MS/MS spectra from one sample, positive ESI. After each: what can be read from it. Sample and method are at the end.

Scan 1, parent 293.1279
weak (<10%)	131.0021,149.0140,166.0710,187.0840 [C11H11N2O+ (C7H6O lost)],192.0816 [C14H10N+ (C4H7NO2 lost)],204.0898,205.0731,207.0924,220.0801,235.1207,247.1765,248.1257,248.1823,263.1801,265.1479,266.1151,291.1926
medium (10-30%)	107.0490 [C7H7O+ (C11H10N2O lost)],248.0860
strong (30-70%)	219.0899 [C15H11N2+ (C3H6O2 lost)],265.0950 [C16H13N2O2+ (C2H4 lost)]
very strong (>70%)	247.0840 [C16H11N2O+ (C2H6O lost)]
Assignment: C18H17N2O2+; most likely C18H16N2O2 as [M+H]+. No structure assigned. Estimated probability 0.80. Retention 320 s.

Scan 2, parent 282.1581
weak (<10%)	91.0514,167.1184 [C9H15N2O+ (C8H5N lost)],182.0744,183.0832,185.0699 [C11H9N2O+ (C6H11N lost)],209.1610,224.0794 [C13H10N3O+ (C4H10 lost)],224.1241,227.0983,235.1480,239.1557 [C16H19N2+ (HNCO lost)],252.1608,266.1259 [C16H16N3O+ (CH4 lost)],280.1453,280.1988
medium (10-30%)	130.0637 [C9H8N+ (C8H12N2O lost)],158.0772,226.0900,234.1473
strong (30-70%)	157.0745 [C10H9N2+ (C7H11NO lost)],225.0864
very strong (>70%)	282.1590 [C17H20N3O+ precursor]
Assignment: Tentative composition C17H20N3O+. Estimated probability 0.52. Retention 322 s.

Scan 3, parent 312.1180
weak (<10%)	105.0330 [C7H5O+],130.9998,137.0725,150.0639,152.0812,161.1072,194.0438 [C9H8NO4+ (C7H11Na lost)],194.1367,206.1252,213.1039,214.1024,235.1769,240.0972 [C13H15NNaO2+ (C3H4O2 lost)],310.1134,310.1565,310.1874
medium (10-30%)	149.0121,149.0603 [C9H9O2+ (C7H10NNaO2 lost)],195.0935,285.1919,296.2227
very strong (>70%)	194.0918 [C12H13NNa+ (C4H6O4 lost)]
Assignment: C16H19NNaO4+; most likely C16H19NO4 as [M+Na]+. No structure assigned. Another ion of the same compound would help confirm this. Estimated probability 0.81. Retention 323 s.

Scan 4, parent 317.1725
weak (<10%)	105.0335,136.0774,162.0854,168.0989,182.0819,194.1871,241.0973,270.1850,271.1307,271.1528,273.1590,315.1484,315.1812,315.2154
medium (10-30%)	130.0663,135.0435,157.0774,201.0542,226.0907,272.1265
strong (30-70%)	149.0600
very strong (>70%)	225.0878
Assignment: Tentative composition C17H26NaO4+. Another ion of the same compound would help confirm this. Some main peaks are unassigned, so the spectrum may be mixed. Retention 335 s.

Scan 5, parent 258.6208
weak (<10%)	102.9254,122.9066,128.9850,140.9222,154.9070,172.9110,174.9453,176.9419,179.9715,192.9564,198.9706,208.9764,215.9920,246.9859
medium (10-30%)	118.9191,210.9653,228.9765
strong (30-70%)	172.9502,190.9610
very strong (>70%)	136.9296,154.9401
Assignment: Reads as inorganic or metal-containing ion. Estimated probability 0.80. Retention 401 s.

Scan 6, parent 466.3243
weak (<10%)	98.9829,155.0082 [C3H8O5P+],313.3258,392.2887 [C20H43NO4P+ (C3H6O2 lost)],448.3135 [C23H47NO5P+ (H2O lost)]
medium (10-30%)	295.3148,312.3224 [C20H42NO+ (C3H7O5P lost)],466.3239 [C23H49NO6P+ precursor]
very strong (>70%)	294.3120 [C20H40N+ (C3H9O6P lost)]
Assignment: C23H49NO6P+; most likely C23H48NO6P as [M+H]+. No structure assigned. Likely class: Glycerophospholipids. This scan alone may not settle the call. Estimated probability 0.77. Retention 468 s.

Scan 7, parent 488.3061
weak (<10%)	145.9976,365.2999 [C21H42NaO3+ (C2H6NO3P lost)],427.2559 [C21H41NaO5P+ (C2H7NO lost)],461.2335,485.3763,486.3743
medium (10-30%)	120.9648,446.2695,488.3038 [C23H48NNaO6P+ precursor]
strong (30-70%)	176.9912 [C3H7NaO5P+]
very strong (>70%)	445.2659 [C21H43NaO6P+ (C2H5N lost)]
Assignment: Likely the lipid LPE O-18:1 (C23H48NO6P, [M+Na]+). Estimated probability 0.71. Retention 468 s.

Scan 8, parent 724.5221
weak (<10%)	85.1009 [C6H13+],91.0534,113.1312 [C8H17+],123.1141,201.1584,270.3114,360.2553,361.2606,397.2615,450.1740,583.4351,585.5134,721.4863,722.4171,722.4796
medium (10-30%)	184.0715 [C5H15NO4P+],328.2603 [C22H34NO+],359.2532 [C23H35O3+]
strong (30-70%)	584.5026 [C38H66NO3+ (C3H9O4P lost)]
very strong (>70%)	583.5025 [C39H67O3+ (C2H8NO4P lost)]
Assignment: Tentative composition C41H75NO7P+. Likely class: Glycerophospholipids. Estimated probability 0.88. Retention 476 s.

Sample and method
Source given for the study: food metagenome
Instrument: maXis
Material: Beef_shortribs_cooked_NS_as_to_fat_eaten
Setting: solid material, frozen
Extract: ethanol-water (19:1)
Method: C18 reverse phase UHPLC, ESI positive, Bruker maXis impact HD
Project: GFOP - Food - Beverage - Data set 1
Repository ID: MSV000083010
